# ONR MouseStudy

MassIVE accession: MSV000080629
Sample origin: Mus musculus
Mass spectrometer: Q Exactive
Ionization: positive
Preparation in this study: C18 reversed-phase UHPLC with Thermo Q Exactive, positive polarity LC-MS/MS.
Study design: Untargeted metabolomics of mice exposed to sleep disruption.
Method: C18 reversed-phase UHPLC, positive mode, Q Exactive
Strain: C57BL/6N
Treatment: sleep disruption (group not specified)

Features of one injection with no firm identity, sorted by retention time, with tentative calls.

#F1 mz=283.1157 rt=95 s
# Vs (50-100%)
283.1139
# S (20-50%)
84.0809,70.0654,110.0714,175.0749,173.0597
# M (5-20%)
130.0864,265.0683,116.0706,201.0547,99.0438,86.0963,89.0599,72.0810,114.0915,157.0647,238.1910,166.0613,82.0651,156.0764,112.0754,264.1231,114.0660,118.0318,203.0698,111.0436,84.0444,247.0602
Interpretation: Low-mass fragments fit 116.0706 C5H10NO2+, 89.0599 C4H9O2+, 86.0963 C5H12N+, 84.0809 C5H10N+, 84.0444 C4H6NO+, 82.0651 C5H8N+, 72.0810 C4H10N+, 70.0654 C4H8N+.

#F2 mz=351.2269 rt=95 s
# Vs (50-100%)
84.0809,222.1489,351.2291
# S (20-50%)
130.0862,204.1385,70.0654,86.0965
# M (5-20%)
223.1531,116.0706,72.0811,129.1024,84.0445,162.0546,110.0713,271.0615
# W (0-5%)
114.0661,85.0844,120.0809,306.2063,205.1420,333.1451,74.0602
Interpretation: Ion formula probably C19H31N2O4+. This scan alone may not settle the call.
Annotated peaks: 70.0654 C4H8N+ | 72.0811 C4H10N+ | 74.0602 C3H8NO+ | 84.0445 C4H6NO+ | 84.0809 C5H10N+ | 86.0965 C5H12N+ | 116.0706 C5H10NO2+ | 120.0809 C8H10N+ | 129.1024 C6H13N2O+ | 130.0862 C6H12NO2+ | 162.0546 C9H8NO2+ | 204.1385 C13H18NO+ | 222.1489 C13H20NO2+ | 306.2063 C18H28NO3+ (loss of CH3NO) | 351.2291 C19H31N2O4+ precursor

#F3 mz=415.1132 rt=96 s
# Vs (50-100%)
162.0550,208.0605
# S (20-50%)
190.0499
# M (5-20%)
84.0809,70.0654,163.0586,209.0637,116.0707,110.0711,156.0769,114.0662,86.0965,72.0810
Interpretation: Ion formula probably C20H19N2O8+.
Annotated peaks: 70.0654 C4H8N+ | 72.0810 C4H10N+ | 84.0809 C5H10N+ | 116.0707 C5H10NO2+ | 162.0550 C9H8NO2+ | 190.0499 C10H8NO3+ | 208.0605 C10H10NO4+

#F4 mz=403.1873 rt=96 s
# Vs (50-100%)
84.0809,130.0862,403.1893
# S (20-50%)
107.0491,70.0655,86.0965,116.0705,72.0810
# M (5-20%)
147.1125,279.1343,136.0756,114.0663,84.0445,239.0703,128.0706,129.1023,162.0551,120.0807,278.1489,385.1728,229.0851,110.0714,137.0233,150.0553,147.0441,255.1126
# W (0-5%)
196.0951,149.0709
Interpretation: Low-mass fragments fit 147.1125 C6H15N2O2+, 120.0807 C8H10N+, 116.0705 C5H10NO2+, 86.0965 C5H12N+, 84.0809 C5H10N+, 84.0445 C4H6NO+, 72.0810 C4H10N+, 70.0655 C4H8N+. Formula candidates: C22H23N6O2+ (score 0.34, explains 97%); C21H27N2O6+ (score 0.33, explains 93%).

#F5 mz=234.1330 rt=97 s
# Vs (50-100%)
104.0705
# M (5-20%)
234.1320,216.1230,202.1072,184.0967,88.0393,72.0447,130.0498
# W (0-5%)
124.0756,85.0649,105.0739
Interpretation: [M+H]+ of C10H19NO5; best candidate, uncertain: Methyl pantothenate, COC(=O)CCNC(=O)C(O)C(C)(C)CO. Class: Carboxylic acids and derivatives.
Possible structures for C10H19NO5 [M+H]+ (probability): Methyl pantothenate, COC(=O)CCNC(=O)C(O)C(C)(C)CO (0.65) | not listed (0.35)
Annotated peaks: 72.0447 C3H6NO+ | 85.0649 C5H9O+ | 88.0393 C3H6NO2+ | 104.0705 C4H10NO2+ | 124.0756 C7H10NO+ | 130.0498 C5H8NO3+ | 184.0967 C9H14NO3+ (loss of CH6O2) | 202.1072 C9H16NO4+ (loss of CH4O) | 216.1230 C10H18NO4+ (loss of H2O) | 234.1320 C10H20NO5+ precursor

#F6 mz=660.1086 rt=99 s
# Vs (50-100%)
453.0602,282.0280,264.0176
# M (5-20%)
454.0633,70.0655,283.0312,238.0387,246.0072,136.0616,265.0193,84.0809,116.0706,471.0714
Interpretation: Low-mass fragments fit 116.0706 C5H10NO2+, 84.0809 C5H10N+, 70.0655 C4H8N+.

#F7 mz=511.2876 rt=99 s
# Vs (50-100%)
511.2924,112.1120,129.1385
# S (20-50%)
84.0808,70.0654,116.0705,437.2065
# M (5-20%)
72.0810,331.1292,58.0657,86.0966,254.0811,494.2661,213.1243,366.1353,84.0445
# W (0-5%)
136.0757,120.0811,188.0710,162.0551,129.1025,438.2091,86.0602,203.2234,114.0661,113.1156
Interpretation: Low-mass fragments fit 129.1385 C7H17N2+, 120.0811 C8H10N+, 116.0705 C5H10NO2+, 112.1120 C7H14N+, 86.0966 C5H12N+, 84.0808 C5H10N+, 84.0445 C4H6NO+, 72.0810 C4H10N+, 70.0654 C4H8N+, 58.0657 C3H8N+.

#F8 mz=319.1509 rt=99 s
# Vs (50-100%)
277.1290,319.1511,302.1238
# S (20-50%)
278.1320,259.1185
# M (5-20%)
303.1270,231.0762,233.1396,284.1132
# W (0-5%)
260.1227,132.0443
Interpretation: Ion formula probably C14H19N6O3+.
Annotated peaks: 132.0443 C8H6NO+ | 231.0762 C12H11N2O3+ (loss of C2H8N4) | 233.1396 C12H17N4O+ (loss of C2H2N2O2) | 259.1185 C13H15N4O2+ (loss of CH4N2O) | 277.1290 C13H17N4O3+ (loss of CH2N2) | 284.1132 C14H14N5O2+ (loss of H2O + NH3) | 302.1238 C14H16N5O3+ (loss of NH3) | 319.1511 C14H19N6O3+ precursor

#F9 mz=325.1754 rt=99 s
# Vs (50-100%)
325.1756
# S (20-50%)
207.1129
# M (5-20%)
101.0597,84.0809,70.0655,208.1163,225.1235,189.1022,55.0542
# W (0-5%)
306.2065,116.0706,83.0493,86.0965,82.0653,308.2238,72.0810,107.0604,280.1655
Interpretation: Ion formula probably C16H25N2O5+. The call may need more than this one scan.
Annotated peaks: 55.0542 C4H7+ | 70.0655 C4H8N+ | 72.0810 C4H10N+ | 82.0653 C5H8N+ | 83.0493 C5H7O+ | 84.0809 C5H10N+ | 86.0965 C5H12N+ | 101.0597 C5H9O2+ | 107.0604 C6H7N2+ | 116.0706 C5H10NO2+ | 189.1022 C11H13N2O+ | 207.1129 C11H15N2O2+ | 225.1235 C11H17N2O3+ | 325.1756 C16H25N2O5+ precursor

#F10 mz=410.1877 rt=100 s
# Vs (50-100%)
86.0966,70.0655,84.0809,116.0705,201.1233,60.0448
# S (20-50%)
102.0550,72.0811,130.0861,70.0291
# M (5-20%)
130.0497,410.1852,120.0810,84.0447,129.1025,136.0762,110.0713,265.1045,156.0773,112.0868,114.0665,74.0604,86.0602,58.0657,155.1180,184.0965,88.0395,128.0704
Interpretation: Low-mass fragments fit 136.0762 C8H10NO+, 130.0497 C5H8NO3+, 129.1025 C6H13N2O+, 120.0810 C8H10N+, 116.0705 C5H10NO2+, 102.0550 C4H8NO2+, 88.0395 C3H6NO2+, 86.0966 C5H12N+, 86.0602 C4H8NO+, 84.0809 C5H10N+, 84.0447 C4H6NO+, 74.0604 C3H8NO+, 72.0811 C4H10N+, 70.0655 C4H8N+, 70.0291 C3H4NO+, 60.0448 C2H6NO+, 58.0657 C3H8N+.

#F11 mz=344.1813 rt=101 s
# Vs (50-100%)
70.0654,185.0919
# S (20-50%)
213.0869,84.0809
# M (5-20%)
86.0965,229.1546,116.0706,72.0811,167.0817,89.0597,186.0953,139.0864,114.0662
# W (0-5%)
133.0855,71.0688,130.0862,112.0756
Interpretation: Tentatively Asp-Pro-Ile, CCC(C)C(NC(=O)C1CCCN1C(=O)C(N)CC(=O)O)C(=O)O or a related isomer (C15H25N3O6, [M+H]+).
Possible structures for C15H25N3O6 [M+H]+ (probability): Asp-Pro-Ile, CCC(C)C(NC(=O)C1CCCN1C(=O)C(N)CC(=O)O)C(=O)O (0.23) | Asp-Pro-Leu, CC(C)CC(NC(=O)C1CCCN1C(=O)C(N)CC(=O)O)C(=O)O (0.16) | not listed (0.61)
Annotated peaks: 70.0654 C4H8N+ | 72.0811 C4H10N+ | 84.0809 C5H10N+ | 86.0965 C5H12N+ | 89.0597 C4H9O2+ | 112.0756 C6H10NO+ | 114.0662 C4H8N3O+ | 116.0706 C5H10NO2+ | 130.0862 C6H12NO2+ | 139.0864 C7H11N2O+ | 167.0817 C8H11N2O2+ | 185.0919 C8H13N2O3+ | 213.0869 C9H13N2O4+ | 229.1546 C11H21N2O3+

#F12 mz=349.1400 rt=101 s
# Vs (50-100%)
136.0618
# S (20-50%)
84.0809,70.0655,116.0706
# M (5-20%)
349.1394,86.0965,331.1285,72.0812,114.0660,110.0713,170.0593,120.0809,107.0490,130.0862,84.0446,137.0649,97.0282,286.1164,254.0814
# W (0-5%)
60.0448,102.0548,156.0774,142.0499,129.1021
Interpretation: Mass differences fit H2O to 331.1285. Low-mass fragments fit 120.0809 C8H10N+, 116.0706 C5H10NO2+, 86.0965 C5H12N+, 84.0809 C5H10N+, 84.0446 C4H6NO+, 72.0812 C4H10N+, 70.0655 C4H8N+.

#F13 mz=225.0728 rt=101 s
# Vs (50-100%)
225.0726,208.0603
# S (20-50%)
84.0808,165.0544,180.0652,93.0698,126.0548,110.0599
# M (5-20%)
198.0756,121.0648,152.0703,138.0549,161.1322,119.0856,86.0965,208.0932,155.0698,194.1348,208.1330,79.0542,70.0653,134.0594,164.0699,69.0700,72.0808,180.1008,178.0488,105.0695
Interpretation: Low-mass fragments fit 93.0698 C7H9+, 79.0542 C6H7+, 72.0808 C4H10N+, 69.0700 C5H9+.

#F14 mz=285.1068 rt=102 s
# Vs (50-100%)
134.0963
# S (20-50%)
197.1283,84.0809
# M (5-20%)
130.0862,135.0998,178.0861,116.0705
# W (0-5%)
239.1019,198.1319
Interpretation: Formula candidates: C12H17N2O6+ (score 0.75, explains 88%). The first would be C12H16N2O6 as [M+H]+. If C12H17N2O6+: assigned ions: 239.1019 C11H15N2O4+, 197.1283 C10H17N2O2+, 178.0861 C10H12NO2+, 134.0963 C9H12N+, 130.0862 C6H12NO2+, 116.0705 C5H10NO2+, 84.0809 C5H10N+.

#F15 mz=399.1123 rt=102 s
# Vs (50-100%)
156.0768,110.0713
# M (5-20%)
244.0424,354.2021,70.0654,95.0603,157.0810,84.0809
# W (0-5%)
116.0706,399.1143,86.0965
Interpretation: Low-mass fragments fit 95.0603 C5H7N2+, 84.0809 C5H10N+, 70.0654 C4H8N+.

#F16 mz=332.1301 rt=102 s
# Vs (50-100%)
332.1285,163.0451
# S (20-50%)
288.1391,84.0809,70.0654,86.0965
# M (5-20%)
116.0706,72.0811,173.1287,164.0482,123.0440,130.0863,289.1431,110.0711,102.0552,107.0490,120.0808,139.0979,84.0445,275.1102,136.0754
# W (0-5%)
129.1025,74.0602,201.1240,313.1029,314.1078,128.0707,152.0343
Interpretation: Mass differences fit CO2 to 288.1391. Low-mass fragments fit 129.1025 C6H13N2O+, 120.0808 C8H10N+, 116.0706 C5H10NO2+, 102.0552 C4H8NO2+, 86.0965 C5H12N+, 84.0809 C5H10N+, 84.0445 C4H6NO+, 74.0602 C3H8NO+, 72.0811 C4H10N+, 70.0654 C4H8N+.

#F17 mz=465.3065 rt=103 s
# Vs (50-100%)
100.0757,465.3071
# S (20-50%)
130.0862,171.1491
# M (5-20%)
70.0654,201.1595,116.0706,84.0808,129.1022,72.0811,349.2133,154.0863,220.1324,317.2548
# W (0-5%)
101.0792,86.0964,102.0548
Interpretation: Likely formula C24H40N4O5 ([M+H]+, ion C24H41N4O5+).
Possible structures for C24H40N4O5 [M+H]+ (probability): CC(=O)NCCCNCCCCN(CCCNC(=O)C(C)O)C(=O)CCc1ccc(O)cc1 (in silico) (0.11) | not listed (0.89)
Annotated peaks: 70.0654 C4H8N+ | 72.0811 C4H10N+ | 84.0808 C5H10N+ | 86.0964 C5H12N+ | 100.0757 C5H10NO+ | 102.0548 C4H8NO2+ | 116.0706 C5H10NO2+ | 129.1022 C6H13N2O+ | 130.0862 C6H12NO2+ | 154.0863 C8H12NO2+ | 171.1491 C9H19N2O+ | 201.1595 C10H21N2O2+ | 220.1324 C13H18NO2+ | 317.2548 C15H33N4O3+ | 349.2133 C19H29N2O4+ | 465.3071 C24H41N4O5+ precursor

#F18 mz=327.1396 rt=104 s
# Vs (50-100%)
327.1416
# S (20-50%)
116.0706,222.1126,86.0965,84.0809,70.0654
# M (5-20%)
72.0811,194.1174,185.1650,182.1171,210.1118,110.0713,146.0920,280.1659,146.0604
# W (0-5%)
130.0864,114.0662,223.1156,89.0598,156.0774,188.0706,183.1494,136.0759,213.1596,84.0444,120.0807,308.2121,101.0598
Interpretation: Low-mass fragments fit 120.0807 C8H10N+, 116.0706 C5H10NO2+, 89.0598 C4H9O2+, 86.0965 C5H12N+, 84.0809 C5H10N+, 84.0444 C4H6NO+, 72.0811 C4H10N+, 70.0654 C4H8N+.

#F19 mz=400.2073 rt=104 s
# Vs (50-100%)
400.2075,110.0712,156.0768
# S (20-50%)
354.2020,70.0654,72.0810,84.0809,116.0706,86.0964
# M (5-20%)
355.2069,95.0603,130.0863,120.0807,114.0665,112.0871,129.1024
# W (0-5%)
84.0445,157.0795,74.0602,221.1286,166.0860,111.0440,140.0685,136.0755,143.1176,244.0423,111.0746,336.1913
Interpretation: Mass differences fit CH2O2 to 354.2020. Formula candidates: C18H30N3O7+ (score 0.75, explains 93%). The first would be C18H29N3O7 as [M+H]+. If C18H30N3O7+: assigned ions: 354.2020 C17H28N3O5+, 336.1913 C17H26N3O4+, 221.1286 C12H17N2O2+, 166.0860 C9H12NO2+, 156.0768 C6H10N3O2+, 143.1176 C7H15N2O+, 136.0755 C8H10NO+, 130.0863 C6H12NO2+, 129.1024 C6H13N2O+, 120.0807 C8H10N+, 116.0706 C5H10NO2+, 114.0665 C4H8N3O+, 112.0871 C5H10N3+, 111.0440 C6H7O2+, 110.0712 C5H8N3+, 95.0603 C5H7N2+, 86.0964 C5H12N+, 84.0809 C5H10N+, 84.0445 C4H6NO+, 74.0602 C3H8NO+, 72.0810 C4H10N+, 70.0654 C4H8N+. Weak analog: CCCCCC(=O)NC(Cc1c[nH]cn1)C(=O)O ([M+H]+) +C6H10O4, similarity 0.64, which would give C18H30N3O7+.
